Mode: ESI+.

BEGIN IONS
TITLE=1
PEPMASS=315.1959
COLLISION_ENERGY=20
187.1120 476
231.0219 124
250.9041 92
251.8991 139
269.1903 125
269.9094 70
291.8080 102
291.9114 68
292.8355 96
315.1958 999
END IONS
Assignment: [M+H]+ of C20H26O3; a weak lead is CC(C)c1ccc2c(c1)C(=O)CC1C(C)(C(=O)O)CCCC21C or something close to it.

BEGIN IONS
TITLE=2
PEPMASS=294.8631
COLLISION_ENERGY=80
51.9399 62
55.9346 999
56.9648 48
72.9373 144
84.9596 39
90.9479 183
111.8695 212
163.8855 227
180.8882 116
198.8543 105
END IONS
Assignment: Likely inorganic or metal-containing ion.

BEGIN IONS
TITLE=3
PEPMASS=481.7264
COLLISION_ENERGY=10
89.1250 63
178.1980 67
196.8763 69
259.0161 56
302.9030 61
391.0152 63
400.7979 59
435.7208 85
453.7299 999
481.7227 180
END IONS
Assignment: Likely inorganic or metal-containing ion.

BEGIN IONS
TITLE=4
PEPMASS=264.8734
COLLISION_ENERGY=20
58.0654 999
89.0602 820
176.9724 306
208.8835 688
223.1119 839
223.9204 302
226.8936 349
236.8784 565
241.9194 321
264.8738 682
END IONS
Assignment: Losses from the precursor: CO to 236.8784. By mass alone: 58.0654 C3H8N+.

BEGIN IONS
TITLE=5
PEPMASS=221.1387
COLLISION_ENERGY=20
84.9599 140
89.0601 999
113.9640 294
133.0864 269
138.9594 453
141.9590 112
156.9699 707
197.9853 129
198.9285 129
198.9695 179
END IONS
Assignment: Ion C10H21O5+, likely [M+H]+ of C10H20O5; structure open. Some main peaks are unassigned, so the spectrum may be mixed.

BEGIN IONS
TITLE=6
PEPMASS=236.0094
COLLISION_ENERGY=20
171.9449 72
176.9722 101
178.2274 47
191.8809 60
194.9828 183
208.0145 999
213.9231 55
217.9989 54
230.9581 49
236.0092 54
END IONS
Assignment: Likely inorganic or metal-containing ion.

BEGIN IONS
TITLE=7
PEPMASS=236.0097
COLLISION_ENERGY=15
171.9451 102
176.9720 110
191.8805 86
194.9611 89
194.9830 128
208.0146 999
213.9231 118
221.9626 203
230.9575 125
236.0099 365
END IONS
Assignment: Likely inorganic or metal-containing ion.

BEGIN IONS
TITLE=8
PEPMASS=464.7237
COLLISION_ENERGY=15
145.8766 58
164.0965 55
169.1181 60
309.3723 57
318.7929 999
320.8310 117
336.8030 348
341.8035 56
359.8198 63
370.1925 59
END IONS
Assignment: Likely inorganic or metal-containing ion.

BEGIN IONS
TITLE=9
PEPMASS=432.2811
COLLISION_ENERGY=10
133.0863 71 C6H13O3+ (*CCOCCOCCO)
168.1902 49
177.1127 52 C8H17O4+ (*CCOCCOCCOCCO)
178.8009 51
285.9144 50
391.7322 51
408.7888 50
415.2546 999 C18H39O10+ (NH3 lost)
422.0470 52
432.2806 681 C18H42NO10+ precursor
END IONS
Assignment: Likely Nonaethylene glycol, OCCOCCOCCOCCOCCOCCOCCOCCOCCO (C18H38O10, [M+NH4]+). This scan alone may not settle the call.
Possible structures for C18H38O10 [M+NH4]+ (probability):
- Nonaethylene glycol, OCCOCCOCCOCCOCCOCCOCCOCCOCCO: 81%
- none of these: 19%

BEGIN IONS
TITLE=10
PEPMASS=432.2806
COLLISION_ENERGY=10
89.0596 31
133.0860 65 C6H13O3+ (*CCOCCOCCO)
293.2916 31
371.7636 30
376.2926 30
391.3253 29
408.7362 45
409.7950 39
415.2545 999 C18H39O10+ (NH3 lost)
432.2813 637 C18H42NO10+ precursor
END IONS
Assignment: Likely Nonaethylene glycol, OCCOCCOCCOCCOCCOCCOCCOCCOCCO (C18H38O10, [M+NH4]+). Likely class: Organooxygen compounds. This scan alone may not settle the call.
Possible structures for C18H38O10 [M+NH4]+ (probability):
- Nonaethylene glycol, OCCOCCOCCOCCOCCOCCOCCOCCOCCO: 82%
- none of these: 18%

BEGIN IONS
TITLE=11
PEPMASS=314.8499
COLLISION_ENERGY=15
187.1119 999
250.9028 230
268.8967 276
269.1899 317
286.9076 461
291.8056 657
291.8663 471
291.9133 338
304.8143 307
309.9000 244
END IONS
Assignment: Likely inorganic or metal-containing ion.

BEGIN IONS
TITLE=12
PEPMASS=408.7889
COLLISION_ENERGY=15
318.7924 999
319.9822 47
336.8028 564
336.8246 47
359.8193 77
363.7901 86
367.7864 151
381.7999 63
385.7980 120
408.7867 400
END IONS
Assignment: Likely inorganic or metal-containing ion.

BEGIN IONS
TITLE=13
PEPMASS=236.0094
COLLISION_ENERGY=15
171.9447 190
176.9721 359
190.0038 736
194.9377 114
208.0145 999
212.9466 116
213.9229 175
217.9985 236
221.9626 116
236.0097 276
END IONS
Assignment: Likely inorganic or metal-containing ion.

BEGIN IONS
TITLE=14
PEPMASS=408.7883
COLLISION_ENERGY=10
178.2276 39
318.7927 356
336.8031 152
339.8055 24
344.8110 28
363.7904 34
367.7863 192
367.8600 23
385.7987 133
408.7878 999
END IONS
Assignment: Likely inorganic or metal-containing ion.

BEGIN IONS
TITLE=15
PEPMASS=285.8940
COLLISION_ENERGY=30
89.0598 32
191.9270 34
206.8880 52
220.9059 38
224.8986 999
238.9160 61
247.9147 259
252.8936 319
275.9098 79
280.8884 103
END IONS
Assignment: Likely inorganic or metal-containing ion.

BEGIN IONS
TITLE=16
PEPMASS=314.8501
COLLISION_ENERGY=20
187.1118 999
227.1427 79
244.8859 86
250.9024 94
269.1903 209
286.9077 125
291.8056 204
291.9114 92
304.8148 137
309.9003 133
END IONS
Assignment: Likely inorganic or metal-containing ion.

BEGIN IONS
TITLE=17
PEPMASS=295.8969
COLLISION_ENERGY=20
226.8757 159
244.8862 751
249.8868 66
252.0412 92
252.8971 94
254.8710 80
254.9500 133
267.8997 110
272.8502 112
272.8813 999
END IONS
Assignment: Likely inorganic or metal-containing ion.

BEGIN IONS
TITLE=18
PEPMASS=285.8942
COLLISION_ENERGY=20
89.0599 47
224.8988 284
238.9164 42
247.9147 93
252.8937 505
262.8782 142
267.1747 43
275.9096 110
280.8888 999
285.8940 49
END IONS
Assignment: Likely inorganic or metal-containing ion.

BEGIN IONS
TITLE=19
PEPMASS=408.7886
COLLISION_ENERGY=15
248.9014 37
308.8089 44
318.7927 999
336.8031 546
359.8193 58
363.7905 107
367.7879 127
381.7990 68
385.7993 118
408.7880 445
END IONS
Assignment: Likely inorganic or metal-containing ion.

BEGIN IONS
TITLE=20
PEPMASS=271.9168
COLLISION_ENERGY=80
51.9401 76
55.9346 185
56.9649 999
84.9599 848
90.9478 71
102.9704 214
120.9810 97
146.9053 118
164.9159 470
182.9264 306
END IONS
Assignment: Likely inorganic or metal-containing ion.

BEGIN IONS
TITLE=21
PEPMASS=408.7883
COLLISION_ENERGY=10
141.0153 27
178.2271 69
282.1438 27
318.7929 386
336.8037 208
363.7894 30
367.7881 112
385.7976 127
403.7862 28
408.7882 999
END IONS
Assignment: Likely inorganic or metal-containing ion.

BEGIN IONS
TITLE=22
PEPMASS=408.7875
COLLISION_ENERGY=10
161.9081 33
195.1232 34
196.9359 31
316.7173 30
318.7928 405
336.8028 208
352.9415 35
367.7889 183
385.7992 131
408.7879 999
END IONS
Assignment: Likely inorganic or metal-containing ion.

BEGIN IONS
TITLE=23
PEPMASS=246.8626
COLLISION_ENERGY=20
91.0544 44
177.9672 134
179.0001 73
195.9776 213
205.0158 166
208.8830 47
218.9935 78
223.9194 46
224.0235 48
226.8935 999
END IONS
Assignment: Likely inorganic or metal-containing ion.

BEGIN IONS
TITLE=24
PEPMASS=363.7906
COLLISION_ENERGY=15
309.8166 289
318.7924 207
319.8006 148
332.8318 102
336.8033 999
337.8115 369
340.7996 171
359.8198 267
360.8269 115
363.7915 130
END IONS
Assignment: Likely inorganic or metal-containing ion.

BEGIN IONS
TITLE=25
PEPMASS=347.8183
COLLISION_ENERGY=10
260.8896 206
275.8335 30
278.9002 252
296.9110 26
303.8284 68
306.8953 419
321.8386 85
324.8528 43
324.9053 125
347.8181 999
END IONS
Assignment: Likely inorganic or metal-containing ion.

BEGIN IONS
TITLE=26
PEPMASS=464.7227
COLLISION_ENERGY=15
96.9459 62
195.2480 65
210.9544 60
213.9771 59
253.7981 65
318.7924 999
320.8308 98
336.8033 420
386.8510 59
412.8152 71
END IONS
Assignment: Likely inorganic or metal-containing ion.

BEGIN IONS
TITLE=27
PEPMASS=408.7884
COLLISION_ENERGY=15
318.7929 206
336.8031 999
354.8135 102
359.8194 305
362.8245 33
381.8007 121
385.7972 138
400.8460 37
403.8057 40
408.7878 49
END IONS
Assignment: Likely inorganic or metal-containing ion.

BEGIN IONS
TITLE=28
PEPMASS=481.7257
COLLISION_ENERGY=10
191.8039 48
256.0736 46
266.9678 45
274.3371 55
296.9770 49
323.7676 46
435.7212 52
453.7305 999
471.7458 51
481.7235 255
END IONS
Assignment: Likely inorganic or metal-containing ion.

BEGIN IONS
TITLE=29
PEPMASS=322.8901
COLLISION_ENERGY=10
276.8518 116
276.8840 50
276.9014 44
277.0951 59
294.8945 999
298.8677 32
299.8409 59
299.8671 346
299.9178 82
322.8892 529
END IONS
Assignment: Likely inorganic or metal-containing ion.

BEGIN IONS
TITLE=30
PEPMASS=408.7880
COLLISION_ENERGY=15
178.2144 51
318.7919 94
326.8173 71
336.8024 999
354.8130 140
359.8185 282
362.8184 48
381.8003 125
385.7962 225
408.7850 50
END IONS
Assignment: Likely inorganic or metal-containing ion.

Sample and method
Organism listed for the study: Homo sapiens
Title: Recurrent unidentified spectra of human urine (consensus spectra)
